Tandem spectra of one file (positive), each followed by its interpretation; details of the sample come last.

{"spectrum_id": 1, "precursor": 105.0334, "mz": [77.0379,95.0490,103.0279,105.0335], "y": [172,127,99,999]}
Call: Likely formula C7H4O ([M+H]+, ion C7H5O+). RT = 0.6 min

{"spectrum_id": 2, "precursor": 547.1897, "mz": [106.0335,111.0421,126.0310,150.0675,231.0330,233.0798,251.0205,258.0219,326.9440,334.0866,337.1032,338.1076,339.1080,343.0331,361.0500,371.1013,456.2198,526.9909], "y": [36,35,40,30,30,249,29,31,32,36,999,138,35,32,43,41,35,45], "label": ["","","","","","C13H13O4+","","","","","C24H17S+","","","","C16H13N2O6S+ loss of C14H18","C22H15N2O4+ loss of C8H16O2S","",""]}
Call: Tentative composition C30H31N2O6S+. A better scan would help confirm this. Estimated probability 0.68. RT = 1.3 min.
Possible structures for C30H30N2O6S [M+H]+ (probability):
  0.13 CCOC(Cc1ccc(OCc2ccc(Sc3ccc(-c4cc(C(=O)NC)no4)cc3)cc2C)cc1)C(=O)O
  0.87 something else

{"spectrum_id": 3, "precursor": 424.1249, "mz": [85.0651,111.0093,123.0452,124.0517,139.0397,140.0426,147.0454,165.0557,207.0636,223.0446,291.0867,292.0885,293.0884,305.0763,320.7401,323.9290,334.0824,421.3434], "y": [65,72,452,88,494,150,127,212,265,65,999,281,88,69,67,83,92,74], "label": ["C5H9O+","","","","C7H7O3+","","","","","C7H11O8+","C15H15O6+ loss of C4H7NO4","","","","","","",""]}
Call: Tentative composition C19H22NO10+. Estimated probability 0.63. RT = 1.3 min

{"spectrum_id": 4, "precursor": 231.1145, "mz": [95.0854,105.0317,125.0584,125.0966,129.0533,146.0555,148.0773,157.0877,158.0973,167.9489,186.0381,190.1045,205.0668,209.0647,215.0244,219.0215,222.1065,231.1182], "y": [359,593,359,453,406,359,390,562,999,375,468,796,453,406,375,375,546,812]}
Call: Fragments with one fitting formula: 125.0966 C8H13O+, 95.0854 C7H11+. No confident formula. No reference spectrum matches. RT = 1.8 min

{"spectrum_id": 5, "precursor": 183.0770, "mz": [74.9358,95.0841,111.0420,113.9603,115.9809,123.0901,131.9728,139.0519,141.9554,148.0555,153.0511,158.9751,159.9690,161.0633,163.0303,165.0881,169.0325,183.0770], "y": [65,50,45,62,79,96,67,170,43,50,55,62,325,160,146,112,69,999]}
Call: Tentative composition C6H16O4P+. The call may need more than this one scan. RT = 2.1 min

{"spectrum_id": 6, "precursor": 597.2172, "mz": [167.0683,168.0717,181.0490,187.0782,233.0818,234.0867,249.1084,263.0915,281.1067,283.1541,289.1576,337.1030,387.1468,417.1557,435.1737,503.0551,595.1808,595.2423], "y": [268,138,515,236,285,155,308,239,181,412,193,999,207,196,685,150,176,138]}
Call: Mass differences fit C6H12O6 to 417.1557. No confident formula. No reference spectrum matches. RT = 2.8 min

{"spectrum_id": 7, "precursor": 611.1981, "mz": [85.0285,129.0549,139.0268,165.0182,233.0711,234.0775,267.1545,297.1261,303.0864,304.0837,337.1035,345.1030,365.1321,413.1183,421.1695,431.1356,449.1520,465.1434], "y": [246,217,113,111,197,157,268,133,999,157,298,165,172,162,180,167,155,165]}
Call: [M+H]+ of C28H34O15; probably Hesperidin, COc1ccc(C2CC(=O)c3c(O)cc(OC4OC(COC5OC(C)C(O)C(O)C5O)C(O)C(O)C4O)cc3O2)cc1O or a near isomer. RT = 3.0 min

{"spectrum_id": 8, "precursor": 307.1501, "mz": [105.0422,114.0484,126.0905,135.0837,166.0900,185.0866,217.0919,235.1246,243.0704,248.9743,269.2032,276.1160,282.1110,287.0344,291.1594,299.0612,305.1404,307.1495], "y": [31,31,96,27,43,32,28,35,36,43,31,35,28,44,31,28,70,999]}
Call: Tentative composition C15H24NaO5+. A better scan would help confirm this. RT = 3.0 min

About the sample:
Sample origin: Homo sapiens
Instrument: maXis
Sample metadata: material: feces
Title: Danone fermentation study
Tags: fecal, fermentation, fermented foods
